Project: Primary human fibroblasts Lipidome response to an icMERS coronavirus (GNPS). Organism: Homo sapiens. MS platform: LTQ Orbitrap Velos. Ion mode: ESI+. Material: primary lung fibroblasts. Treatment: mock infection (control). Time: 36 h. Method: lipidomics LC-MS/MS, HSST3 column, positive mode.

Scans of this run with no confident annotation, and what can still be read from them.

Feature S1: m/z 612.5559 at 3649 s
594.618	100
357.067	91
552.570	84
324.362	79	C22H46N+
296.331	79	C20H42N+
566.587	75
426.430	66	C27H56NO2+
538.555	66	C35H72NO2+
454.461	64	C29H60NO2+
468.476	63	C30H62NO2+
355.069	59
510.524	59	C33H68NO2+
524.539	58	C34H70NO2+
482.492	51	C31H64NO2+
496.508	47	C32H66NO2+
352.393	40	C24H50N+
440.446	40	C28H58NO2+
356.070	33
268.300	32	C18H38N+
284.294	28	C18H38NO+
412.415	28	C26H54NO2+
408.457	27	C28H58N+
204.102	27
398.399	25	C25H52NO2+
312.326	25	C20H42NO+
221.084	24
380.425	22	C26H54N+
264.269	22	C18H34N+
285.009	21
299.318	20
239.095	19
149.045	19	C5H9O5+
436.488	19	C30H62N+
287.006	18
384.384	18	C24H50NO2+
578.623	17
The ion is C37H74NO5+. Confidence 0.93.

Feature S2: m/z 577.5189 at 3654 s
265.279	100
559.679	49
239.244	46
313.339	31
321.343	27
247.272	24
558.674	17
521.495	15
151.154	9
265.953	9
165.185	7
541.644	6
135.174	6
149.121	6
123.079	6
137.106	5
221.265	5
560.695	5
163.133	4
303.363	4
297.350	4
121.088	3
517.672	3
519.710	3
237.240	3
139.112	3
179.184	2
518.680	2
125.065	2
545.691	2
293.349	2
The ion is C37H69O4+. A better scan would help confirm this.

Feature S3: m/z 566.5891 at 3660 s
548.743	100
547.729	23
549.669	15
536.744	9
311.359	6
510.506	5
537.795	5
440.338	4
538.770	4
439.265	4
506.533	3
Reads as inorganic or metal-containing ion. Confidence 0.65.

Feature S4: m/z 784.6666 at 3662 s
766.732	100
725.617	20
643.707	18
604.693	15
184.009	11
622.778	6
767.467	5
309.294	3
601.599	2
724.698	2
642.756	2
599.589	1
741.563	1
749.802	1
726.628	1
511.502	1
Ion formula probably C46H90NO8+. A better scan would help confirm this. Much of the strong signal is not assigned to this ion.

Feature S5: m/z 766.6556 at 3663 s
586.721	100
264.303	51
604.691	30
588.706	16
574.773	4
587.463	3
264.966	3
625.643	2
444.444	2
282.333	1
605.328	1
The ion is C46H88NO7+. A better scan would help confirm this. Much of the strong signal is not assigned to this ion.

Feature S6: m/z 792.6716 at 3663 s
264.269	100	C18H34N+
282.279	13	C18H36NO+
252.269	13	C17H34N+
265.272	7
614.624	5	C42H80NO+
184.073	3
630.618	3
612.607	3
600.608	1
266.284	1
A weak lead: HexCer 42:2;O2, C48H91NO8, [M+H-H2O]+. Confidence 0.58.

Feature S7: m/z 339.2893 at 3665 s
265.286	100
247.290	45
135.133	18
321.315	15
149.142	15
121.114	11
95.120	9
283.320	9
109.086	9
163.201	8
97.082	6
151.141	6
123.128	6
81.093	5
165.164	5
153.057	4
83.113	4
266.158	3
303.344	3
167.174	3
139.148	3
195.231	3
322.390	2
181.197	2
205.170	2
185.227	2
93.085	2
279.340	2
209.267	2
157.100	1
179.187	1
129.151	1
The ion is C21H39O3+. A better scan would help confirm this. Much of the strong signal is not assigned to this ion.

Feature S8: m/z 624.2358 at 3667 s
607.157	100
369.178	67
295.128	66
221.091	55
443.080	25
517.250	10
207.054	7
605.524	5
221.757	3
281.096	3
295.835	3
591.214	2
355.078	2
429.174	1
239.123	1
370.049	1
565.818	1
Reads as siloxane background ion. A better scan would help confirm this. Confidence 0.93.

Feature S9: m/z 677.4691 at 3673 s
565.343	100	C35H50O4P+
509.281	25	C31H42O4P+
621.406	19	C39H58O4P+
439.203	17	C26H32O4P+
383.140	5	C22H24O4P+
453.218	2
495.265	2
677.468	1	C43H66O4P+ precursor
Ion formula probably C43H66O4P+. Confidence 0.52.

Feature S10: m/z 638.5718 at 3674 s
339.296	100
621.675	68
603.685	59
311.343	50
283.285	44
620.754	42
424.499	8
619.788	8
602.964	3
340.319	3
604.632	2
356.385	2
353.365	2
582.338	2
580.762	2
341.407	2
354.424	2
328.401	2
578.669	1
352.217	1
Ion formula probably C39H76NO5+. Much of the strong signal is not assigned to this ion.

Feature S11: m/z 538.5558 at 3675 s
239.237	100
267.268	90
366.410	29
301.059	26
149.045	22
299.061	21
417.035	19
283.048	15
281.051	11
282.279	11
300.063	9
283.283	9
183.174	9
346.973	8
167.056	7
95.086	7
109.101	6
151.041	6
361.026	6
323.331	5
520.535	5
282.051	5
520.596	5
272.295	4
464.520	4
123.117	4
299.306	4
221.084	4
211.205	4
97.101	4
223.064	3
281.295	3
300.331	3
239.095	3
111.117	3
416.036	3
Low-mass fragments fit 109.101 C8H13+, 95.086 C7H11+.

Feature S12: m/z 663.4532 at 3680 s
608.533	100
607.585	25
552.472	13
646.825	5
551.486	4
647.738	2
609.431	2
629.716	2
The ion is C42H64O4P+. A better scan would help confirm this. Much of the strong signal is not assigned to this ion.

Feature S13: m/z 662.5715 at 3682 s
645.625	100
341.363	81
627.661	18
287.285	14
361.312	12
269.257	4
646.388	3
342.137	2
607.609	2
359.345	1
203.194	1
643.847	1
The ion is C41H76NO5+. A better scan would help confirm this. Much of the strong signal is not assigned to this ion.

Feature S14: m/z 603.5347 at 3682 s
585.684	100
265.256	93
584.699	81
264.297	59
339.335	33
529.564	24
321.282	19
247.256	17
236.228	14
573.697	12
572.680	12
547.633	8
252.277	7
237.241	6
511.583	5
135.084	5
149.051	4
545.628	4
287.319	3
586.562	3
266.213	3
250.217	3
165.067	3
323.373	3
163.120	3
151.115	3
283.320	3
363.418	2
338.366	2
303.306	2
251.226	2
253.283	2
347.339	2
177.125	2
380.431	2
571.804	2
The ion is C39H71O4+. A better scan would help confirm this. Much of the strong signal is not assigned to this ion.

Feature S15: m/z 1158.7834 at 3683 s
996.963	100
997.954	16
Ion formula probably C60H113NNaO18+. A better scan would help confirm this.

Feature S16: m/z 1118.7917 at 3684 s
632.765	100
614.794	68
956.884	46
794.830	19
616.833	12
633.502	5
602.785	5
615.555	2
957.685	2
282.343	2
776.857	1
The ion is C60H112NO17+. A better scan would help confirm this.
